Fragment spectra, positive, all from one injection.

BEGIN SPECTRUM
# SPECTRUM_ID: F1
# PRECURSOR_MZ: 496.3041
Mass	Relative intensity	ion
496.3095	47
494.3236	41
494.2247	130
479.2866	41
364.1638	39
202.0810	55	C5H17NO5P+
185.0760	138
184.0722	999
166.0614	68	C5H13NO3P+
156.0779	43
124.9986	88	C2H6O4P+
END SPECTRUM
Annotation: A weak lead: PC 15:0, C23H46NO8P, [M+H]+. (p = 0.91). RT = 244 s

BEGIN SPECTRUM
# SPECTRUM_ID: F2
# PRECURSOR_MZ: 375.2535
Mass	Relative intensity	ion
356.2656	350
355.2618	999
261.1835	119	C17H25O2+ loss of C6H10O2
247.1673	114	C16H23O2+ loss of C7H12O2
241.1938	113	C18H25+ loss of C5H10O4
239.1794	105	C18H23+ loss of C5H12O4
227.1776	157	C17H23+ loss of C6H12O4
213.1629	331	C16H21+ loss of C7H14O4
211.1483	139	C16H19+ loss of C7H16O4
199.1459	196	C15H19+ loss of C8H16O4
185.1314	140	C14H17+ loss of C9H18O4
173.1312	164	C13H17+
171.1160	126	C13H15+
161.1319	116	C12H17+
159.1158	301	C12H15+
157.0997	108	C12H13+
147.1144	152	C11H15+
145.0994	263	C11H13+
133.1000	184	C10H13+
119.0850	164	C9H11+
107.0846	117	C8H11+
105.0690	161	C8H9+
END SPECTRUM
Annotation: Composition C23H35O4+; not identified further. Likely class: Steroids and steroid derivatives. (p = 0.97). RT = 272 s.
Chance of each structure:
  8% CC(CC(=O)O)C1C(O)CC2C3C(O)CC4CC(O)CCC4(C)C3CC(O)C21C as [M+H-2H2O]+ (in silico)
  7% CC(CC(=O)O)C1CCC2C3C(O)CC4CC(=O)CCC4(C)C3CC(O)C12C as [M+H-H2O]+
  6% CC(CC(=O)O)C1CCC2C3C(O)CC4CC(O)CC(O)C4(C)C3CC(O)C12C as [M+H-2H2O]+ (in silico)
  79% other

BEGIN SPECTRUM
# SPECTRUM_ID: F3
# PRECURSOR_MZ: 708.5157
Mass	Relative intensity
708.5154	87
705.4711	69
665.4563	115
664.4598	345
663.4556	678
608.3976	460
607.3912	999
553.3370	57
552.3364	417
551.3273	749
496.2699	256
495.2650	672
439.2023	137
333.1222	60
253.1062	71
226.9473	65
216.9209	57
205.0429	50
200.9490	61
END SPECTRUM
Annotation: Losses from the precursor: C2H7N to 663.4556. Candidate ion formulas, none certain: C37H75NO9P+ (88% of fragment height). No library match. RT = 675 s

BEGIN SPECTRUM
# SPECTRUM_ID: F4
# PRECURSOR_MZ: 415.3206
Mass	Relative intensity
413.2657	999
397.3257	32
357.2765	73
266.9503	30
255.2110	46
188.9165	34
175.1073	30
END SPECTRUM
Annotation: Best ion formula, uncertain: C27H43O3+. This spectrum alone may not be enough to confirm it. Some main peaks are unassigned, so the spectrum may be mixed. RT = 326 s

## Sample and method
Species: Mus musculus
Instrument: maXis
This injection: genotype: TH-Cre; treatment: activating DREADD virus with C21; material: feces; time: before C21
